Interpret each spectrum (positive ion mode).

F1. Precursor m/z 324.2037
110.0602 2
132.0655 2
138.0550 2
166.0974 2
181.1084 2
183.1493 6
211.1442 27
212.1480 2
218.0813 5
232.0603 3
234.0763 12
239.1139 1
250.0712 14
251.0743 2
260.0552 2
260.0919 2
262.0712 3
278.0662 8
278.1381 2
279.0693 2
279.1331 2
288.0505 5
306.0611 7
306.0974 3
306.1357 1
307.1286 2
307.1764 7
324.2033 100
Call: Losses from the precursor: NH3 to 307.1764. Fragments with one fitting formula: 166.0974 C8H12N3O+, 132.0655 C5H10NO3+, 110.0602 C6H8NO+. Elutes at 1.5 min.

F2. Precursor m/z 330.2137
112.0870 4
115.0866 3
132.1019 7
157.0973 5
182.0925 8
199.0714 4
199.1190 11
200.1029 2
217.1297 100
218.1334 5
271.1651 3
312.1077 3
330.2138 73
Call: Ion formula probably C14H28N5O4+. Estimated probability 0.77. Elutes at 1.6 min.
Annotated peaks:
132.1019 = C6H14NO2+
157.0973 = C7H13N2O2+
182.0925 = C8H12N3O2+
199.1190 = C8H15N4O2+
217.1297 = C8H17N4O3+
330.2138 = precursor

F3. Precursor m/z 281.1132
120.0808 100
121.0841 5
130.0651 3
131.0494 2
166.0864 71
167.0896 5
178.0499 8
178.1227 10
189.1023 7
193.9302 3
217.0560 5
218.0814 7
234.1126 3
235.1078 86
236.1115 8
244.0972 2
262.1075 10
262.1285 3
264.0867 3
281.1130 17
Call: Likely Asp-Phe, NC(CC(=O)O)C(=O)NC(Cc1ccccc1)C(=O)O or a close isomer (C13H16N2O5, [M+H]+). Estimated probability 0.83. Elutes at 1.2 min.
Chance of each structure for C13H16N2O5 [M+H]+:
30% beta-aspartyl-phenylalanine, NC(CC(=O)NC(Cc1ccccc1)C(=O)O)C(=O)O
15% Asp-Phe, NC(CC(=O)O)C(=O)NC(Cc1ccccc1)C(=O)O
55% something else
Annotated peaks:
120.0808 = C8H10N+
166.0864 = C9H12NO2+
178.0499 = C9H8NO3+
178.1227 = C11H16NO+
189.1023 = C11H13N2O+ (C2H4O4 lost)
218.0814 = C12H12NO3+ (CH5NO2 lost)
235.1078 = C12H15N2O3+ (CH2O2 lost)
281.1130 = precursor

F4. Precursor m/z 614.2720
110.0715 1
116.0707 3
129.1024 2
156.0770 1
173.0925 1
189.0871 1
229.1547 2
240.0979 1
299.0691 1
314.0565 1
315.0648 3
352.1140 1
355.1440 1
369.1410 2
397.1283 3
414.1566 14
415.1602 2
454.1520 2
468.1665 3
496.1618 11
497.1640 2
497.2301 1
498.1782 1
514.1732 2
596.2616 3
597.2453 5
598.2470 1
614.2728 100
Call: Tentative formulas, best first: C29H37FN7O7+, score 0.69; C31H40N3O10+, score 0.31. If C29H37FN7O7+: peaks explained: 597.2453 C29H34FN6O7+, 596.2616 C29H35FN7O6+, 514.1732 C24H25FN5O7+, 498.1782 C24H25FN5O6+, 496.1618 C24H23FN5O6+, 454.1520 C22H21FN5O5+, 369.1410 C15H21N4O7+, 355.1440 C23H19N2O2+, 352.1140 C15H18N3O7+, 299.0691 C13H8FN6O2+, 240.0979 C10H14N3O4+, 229.1547 C11H21N2O3+, 189.0871 C7H13N2O4+, 173.0925 C7H13N2O3+, 156.0770 C6H10N3O2+, 129.1024 C6H13N2O+, 116.0707 C5H10NO2+, 110.0715 C5H8N3+. Losses from the precursor: NH3 to 597.2453, H2O to 596.2616. Elutes at 1.8 min.

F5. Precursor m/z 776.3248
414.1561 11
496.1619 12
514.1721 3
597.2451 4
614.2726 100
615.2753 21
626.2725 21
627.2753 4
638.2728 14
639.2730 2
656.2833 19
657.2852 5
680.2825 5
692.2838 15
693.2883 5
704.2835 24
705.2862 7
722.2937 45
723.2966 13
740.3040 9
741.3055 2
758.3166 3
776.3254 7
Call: Losses from the precursor: 3 H2O to 722.2937, C6H10O5 to 614.2726. Elutes at 1.2 min.

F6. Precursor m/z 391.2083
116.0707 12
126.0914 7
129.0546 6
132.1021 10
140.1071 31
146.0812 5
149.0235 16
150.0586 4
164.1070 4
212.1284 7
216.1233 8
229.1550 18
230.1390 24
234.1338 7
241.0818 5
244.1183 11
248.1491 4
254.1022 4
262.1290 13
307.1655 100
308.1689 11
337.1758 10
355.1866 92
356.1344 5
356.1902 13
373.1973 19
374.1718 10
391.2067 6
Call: Ion formula probably C17H31N2O8+. Estimated probability 0.76. Elutes at 1.5 min.
Annotated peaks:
116.0707 = C5H10NO2+
126.0914 = C7H12NO+
129.0546 = C6H9O3+
132.1021 = C6H14NO2+
140.1071 = C8H14NO+
146.0812 = C6H12NO3+
149.0235 = C8H5O3+
164.1070 = C10H14NO+
212.1284 = C11H18NO3+
216.1233 = C10H18NO4+
229.1550 = C11H21N2O3+
230.1390 = C11H20NO4+
234.1338 = C10H20NO5+
244.1183 = C11H18NO5+
248.1491 = C11H22NO5+
262.1290 = C11H20NO6+
307.1655 = C16H23N2O4+ (CH8O4 lost)
337.1758 = C17H25N2O5+ (3 H2O lost)
355.1866 = C17H27N2O6+ (2 H2O lost)
373.1973 = C17H29N2O7+ (H2O lost)
391.2067 = precursor

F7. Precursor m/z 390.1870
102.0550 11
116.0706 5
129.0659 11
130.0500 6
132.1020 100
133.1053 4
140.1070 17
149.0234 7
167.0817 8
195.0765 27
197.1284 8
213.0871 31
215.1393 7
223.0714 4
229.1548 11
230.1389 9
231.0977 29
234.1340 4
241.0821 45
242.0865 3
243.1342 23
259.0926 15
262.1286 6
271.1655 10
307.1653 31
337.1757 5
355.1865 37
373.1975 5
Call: Tentatively Glu-Ile-Glu, CCC(C)C(NC(=O)C(N)CCC(=O)O)C(=O)NC(CCC(=O)O)C(=O)O or a related isomer (C16H27N3O8, [M+H]+). Estimated probability 0.50. Elutes at 1.2 min.
Annotated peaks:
102.0550 = C4H8NO2+
116.0706 = C5H10NO2+
129.0659 = C5H9N2O2+
130.0500 = C5H8NO3+
132.1020 = C6H14NO2+
140.1070 = C8H14NO+
149.0234 = C8H5O3+
167.0817 = C8H11N2O2+
195.0765 = C9H11N2O3+
197.1284 = C10H17N2O2+
213.0871 = C9H13N2O4+
215.1393 = C10H19N2O3+
229.1548 = C11H21N2O3+
230.1389 = C11H20NO4+
231.0977 = C9H15N2O5+
241.0821 = C10H13N2O5+
243.1342 = C11H19N2O4+
259.0926 = C10H15N2O6+
262.1286 = C11H20NO6+
271.1655 = C13H23N2O4+

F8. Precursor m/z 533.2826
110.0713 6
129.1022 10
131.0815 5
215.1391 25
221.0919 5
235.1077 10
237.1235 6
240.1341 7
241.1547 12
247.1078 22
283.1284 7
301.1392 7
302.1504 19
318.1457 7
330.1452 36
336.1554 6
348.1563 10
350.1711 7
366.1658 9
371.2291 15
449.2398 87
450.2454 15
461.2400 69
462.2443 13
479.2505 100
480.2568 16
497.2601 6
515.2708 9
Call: Tentative formulas, best first: C24H37N8O6+, score 0.09. Losses from the precursor: 3 H2O to 479.2505, C6H10O5 to 371.2291. Fragments with one fitting formula: 131.0815 C5H11N2O2+, 129.1022 C6H13N2O+, 110.0713 C5H8N3+. Elutes at 1.7 min.

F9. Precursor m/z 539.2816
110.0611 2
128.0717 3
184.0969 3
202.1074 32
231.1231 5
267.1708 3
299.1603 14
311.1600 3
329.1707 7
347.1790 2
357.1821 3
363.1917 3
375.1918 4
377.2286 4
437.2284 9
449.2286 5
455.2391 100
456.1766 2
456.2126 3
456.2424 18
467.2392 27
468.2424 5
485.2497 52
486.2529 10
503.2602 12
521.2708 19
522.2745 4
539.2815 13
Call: Losses from the precursor: H2O to 521.2708, 2 H2O to 503.2602, 3 H2O to 485.2497. Elutes at 1.8 min.

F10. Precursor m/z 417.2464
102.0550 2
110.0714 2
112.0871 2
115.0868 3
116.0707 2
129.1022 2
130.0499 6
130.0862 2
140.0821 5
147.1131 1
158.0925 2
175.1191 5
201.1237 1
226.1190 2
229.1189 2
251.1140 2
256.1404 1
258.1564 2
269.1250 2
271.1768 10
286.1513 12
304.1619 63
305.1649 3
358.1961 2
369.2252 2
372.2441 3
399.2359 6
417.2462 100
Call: Ion formula probably C17H33N6O6+. Estimated probability 0.76. Elutes at 1.4 min.
Annotated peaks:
115.0868 = C5H11N2O+
130.0499 = C5H8NO3+
140.0821 = C6H10N3O+
175.1191 = C6H15N4O2+
271.1768 = C12H23N4O3+
286.1513 = C11H20N5O4+
304.1619 = C11H22N5O5+
399.2359 = C17H31N6O5+ (H2O lost)
417.2462 = precursor

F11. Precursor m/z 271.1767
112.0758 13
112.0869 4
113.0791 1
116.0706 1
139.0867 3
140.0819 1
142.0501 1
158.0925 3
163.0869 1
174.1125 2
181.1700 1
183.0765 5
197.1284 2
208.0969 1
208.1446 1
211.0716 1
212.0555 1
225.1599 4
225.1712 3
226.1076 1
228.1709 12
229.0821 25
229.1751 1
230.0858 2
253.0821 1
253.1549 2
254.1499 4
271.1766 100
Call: Losses from the precursor: NH3 to 254.1499, HNCO to 228.1709, CH2O2 to 225.1712. Fragments with one fitting formula: 174.1125 C8H16NO3+, 158.0925 C6H12N3O2+, 139.0867 C7H11N2O+, 112.0869 C5H10N3+, 112.0758 C6H10NO+. Elutes at 1.6 min.

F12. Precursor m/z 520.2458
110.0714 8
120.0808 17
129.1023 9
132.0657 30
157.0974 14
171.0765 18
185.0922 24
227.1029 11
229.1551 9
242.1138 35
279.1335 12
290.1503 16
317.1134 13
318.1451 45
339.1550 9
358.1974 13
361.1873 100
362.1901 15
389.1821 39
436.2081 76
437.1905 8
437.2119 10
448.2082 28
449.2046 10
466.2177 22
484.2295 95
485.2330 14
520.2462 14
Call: Fragments with one fitting formula: 171.0765 C7H11N2O3+, 157.0974 C7H13N2O2+, 132.0657 C5H10NO3+, 129.1023 C6H13N2O+, 120.0808 C8H10N+, 110.0714 C5H8N3+. Possible markers: 120.0808 (phenylalanine immonium). Elutes at 1.8 min.

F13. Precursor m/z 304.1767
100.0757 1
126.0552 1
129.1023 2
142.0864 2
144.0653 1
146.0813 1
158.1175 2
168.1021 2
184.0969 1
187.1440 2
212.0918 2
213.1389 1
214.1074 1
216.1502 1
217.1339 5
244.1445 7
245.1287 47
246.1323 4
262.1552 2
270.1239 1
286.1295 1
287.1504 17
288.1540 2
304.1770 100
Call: Tentatively N=C(N)NCCCC1NC(=O)C(Cc2ccccc2)NC1=O or a related isomer (C15H21N5O2, [M+H]+). Estimated probability 0.65. Elutes at 1.3 min.
Chance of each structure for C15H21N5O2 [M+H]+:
65% N=C(N)NCCCC1NC(=O)C(Cc2ccccc2)NC1=O
35% something else
Annotated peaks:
129.1023 = C6H13N2O+
142.0864 = C7H12NO2+
217.1339 = C13H17N2O+ (C2H5N3O lost)
244.1445 = C14H18N3O+ (CH4N2O lost)
245.1287 = C14H17N2O2+ (CH5N3 lost)
287.1504 = C15H19N4O2+ (NH3 lost)
304.1770 = precursor

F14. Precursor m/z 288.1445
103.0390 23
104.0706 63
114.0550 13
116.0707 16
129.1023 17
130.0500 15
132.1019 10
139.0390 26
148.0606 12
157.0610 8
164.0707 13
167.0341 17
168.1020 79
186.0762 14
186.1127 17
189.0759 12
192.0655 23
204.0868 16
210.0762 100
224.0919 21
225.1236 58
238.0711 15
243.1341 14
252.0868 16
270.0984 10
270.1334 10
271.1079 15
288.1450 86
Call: C13H22NO6+; most likely C13H21NO6 as [M+H]+. No structure assigned. Estimated probability 0.80. Elutes at 1.8 min.
Annotated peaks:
103.0390 = C4H7O3+
104.0706 = C4H10NO2+
114.0550 = C5H8NO2+
116.0707 = C5H10NO2+
130.0500 = C5H8NO3+
132.1019 = C6H14NO2+
139.0390 = C7H7O3+
148.0606 = C5H10NO4+
168.1020 = C9H14NO2+
186.0762 = C8H12NO4+
186.1127 = C9H16NO3+
189.0759 = C8H13O5+ (C5H9NO lost)
192.0655 = C10H10NO3+ (C3H12O3 lost)
204.0868 = C8H14NO5+ (C5H8O lost)
210.0762 = C10H12NO4+ (C3H10O2 lost)
224.0919 = C11H14NO4+ (C2H8O2 lost)
270.1334 = C13H20NO5+ (H2O lost)
288.1450 = precursor

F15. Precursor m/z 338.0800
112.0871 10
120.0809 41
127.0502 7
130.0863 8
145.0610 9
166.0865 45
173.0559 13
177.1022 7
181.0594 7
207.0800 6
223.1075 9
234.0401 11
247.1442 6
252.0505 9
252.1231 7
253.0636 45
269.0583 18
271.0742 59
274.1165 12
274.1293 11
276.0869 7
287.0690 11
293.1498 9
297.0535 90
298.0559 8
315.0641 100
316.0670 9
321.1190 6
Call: Fragments with one fitting formula: 173.0559 C6H9N2O4+, 145.0610 C5H9N2O3+, 130.0863 C6H12NO2+, 127.0502 C5H7N2O2+, 120.0809 C8H10N+, 112.0871 C5H10N3+. Possible markers: 120.0809 (phenylalanine immonium). Elutes at 1.5 min.

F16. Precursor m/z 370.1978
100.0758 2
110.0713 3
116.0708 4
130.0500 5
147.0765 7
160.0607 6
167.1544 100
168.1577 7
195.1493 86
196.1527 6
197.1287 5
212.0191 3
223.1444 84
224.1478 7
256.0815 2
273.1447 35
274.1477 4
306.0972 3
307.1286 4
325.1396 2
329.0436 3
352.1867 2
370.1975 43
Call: C17H28N3O6+; most likely C17H27N3O6 as [M+H]+. No structure assigned. Estimated probability 0.89. Elutes at 1.4 min.
Annotated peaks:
130.0500 = C5H8NO3+
147.0765 = C5H11N2O3+
160.0607 = C6H10NO4+
167.1544 = C10H19N2+
195.1493 = C11H19N2O+
197.1287 = C10H17N2O2+
223.1444 = C12H19N2O2+
273.1447 = C12H21N2O5+ (C5H7NO lost)
370.1975 = precursor

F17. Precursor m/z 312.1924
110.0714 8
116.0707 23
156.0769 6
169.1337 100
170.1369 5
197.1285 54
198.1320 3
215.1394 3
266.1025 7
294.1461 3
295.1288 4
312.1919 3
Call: Tentatively Pro-Val-Pro, CC(C)C(NC(=O)C1CCCN1)C(=O)N1CCCC1C(=O)O or a related isomer (C15H25N3O4, [M+H]+). Estimated probability 0.52. Elutes at 1.8 min.
Chance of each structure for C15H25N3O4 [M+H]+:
29% Pro-Val-Pro, CC(C)C(NC(=O)C1CCCN1)C(=O)N1CCCC1C(=O)O
11% Val-pro-pro, CC(C)C(N)C(=O)N1CCCC1C(=O)N1CCCC1C(=O)O
60% something else
Annotated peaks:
110.0714 = C5H8N3+
116.0707 = C5H10NO2+
156.0769 = C6H10N3O2+
169.1337 = C9H17N2O+
197.1285 = C10H17N2O2+
312.1919 = precursor

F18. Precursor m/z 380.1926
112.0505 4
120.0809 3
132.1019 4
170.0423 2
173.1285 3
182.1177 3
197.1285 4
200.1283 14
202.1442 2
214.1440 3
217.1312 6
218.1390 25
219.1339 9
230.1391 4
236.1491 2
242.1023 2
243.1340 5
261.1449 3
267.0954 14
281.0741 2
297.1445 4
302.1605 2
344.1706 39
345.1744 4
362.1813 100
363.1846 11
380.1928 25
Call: Tentative formulas, best first: C16H30NO9+, score 0.59. The first would be C16H29NO9 as [M+H]+. If C16H30NO9+: peaks explained: 362.1813 C16H28NO8+, 344.1706 C16H26NO7+, 218.1390 C10H20NO4+, 200.1283 C10H18NO3+. Losses from the precursor: H2O to 362.1813, 2 H2O to 344.1706, C6H10O5 to 218.1390, C6H12O6 to 200.1283. Elutes at 1.4 min.

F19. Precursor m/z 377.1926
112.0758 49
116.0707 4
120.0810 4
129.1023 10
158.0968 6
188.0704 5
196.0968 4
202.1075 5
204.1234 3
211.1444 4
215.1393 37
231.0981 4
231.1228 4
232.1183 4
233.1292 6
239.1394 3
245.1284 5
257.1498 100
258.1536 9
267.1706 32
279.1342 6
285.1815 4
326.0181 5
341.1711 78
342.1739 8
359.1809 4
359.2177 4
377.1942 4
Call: C16H29N2O8+; most likely C16H28N2O8 as [M+H]+. No structure assigned. Estimated probability 0.74. Elutes at 1.8 min.
Annotated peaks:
112.0758 = C6H10NO+
116.0707 = C5H10NO2+
129.1023 = C6H13N2O+
158.0968 = C11H12N+
188.0704 = C11H10NO2+
202.1075 = C9H16NO4+
211.1444 = C11H19N2O2+
215.1393 = C10H19N2O3+
232.1183 = C10H18NO5+
233.1292 = C13H17N2O2+
245.1284 = C14H17N2O2+
257.1498 = C12H21N2O4+
267.1706 = C14H23N2O3+
279.1342 = C14H19N2O4+ (C2H10O4 lost)
285.1815 = C14H25N2O4+ (C2H4O4 lost)
341.1711 = C16H25N2O6+ (2 H2O lost)
377.1942 = precursor

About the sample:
Organism or sample type: Actinobacteria bacterium OK006
Mass spectrometer: Q Exactive
Sample: extract: methanol-water (1:1); method: C18 reverse phase, positive mode, Q Exactive; material: culture supernatant; strain: Actinobacteria bacterium OK006; medium: R2A
Title: Populus trees 153 microbial isolates
Accession: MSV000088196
